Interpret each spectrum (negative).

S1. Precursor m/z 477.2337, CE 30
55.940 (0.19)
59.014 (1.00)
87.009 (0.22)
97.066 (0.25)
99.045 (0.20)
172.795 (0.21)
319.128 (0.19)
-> The ion is C22H37O11-. A better scan would help confirm this. Confidence 0.94. The spectrum may be mixed. Retention 5.7 min.
Peak assignments: 59.014: C2H3O2-; 87.009: C3H3O3-; 97.066: C6H9O-; 99.045: C5H7O2-

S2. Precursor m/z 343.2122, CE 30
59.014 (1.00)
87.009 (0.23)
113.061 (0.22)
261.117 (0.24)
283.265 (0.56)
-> Tentative composition C18H31O6-. Confidence 0.62. The spectrum may be mixed. Retention 5.7 min.
Peak assignments: 59.014: C2H3O2-; 87.009: C3H3O3-; 113.061: C6H9O2-

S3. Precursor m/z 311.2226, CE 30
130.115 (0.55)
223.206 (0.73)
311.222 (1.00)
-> Tentative composition C18H31O4-. A better scan would help confirm this. Confidence 0.83. The spectrum may be mixed. Retention 5.7 min.
Peak assignments: 223.206: C15H27O-; 311.222: C18H31O4- precursor

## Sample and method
Organism: Caenorhabditis elegans
Instrument: Thermo Orbitrap ID-X Tribrid
Time: day 1 adult
Medium: NGM plates with OP50, 51 mM NaCl
Material: whole worms (day 1 adults)
Genotype: wild type
Method: negative mode lipidomics, C18
Sample metadata: sample source: C.Elegans tissue
Title: Soma to neuron communication links stress adaptation to stress avoidance behavior
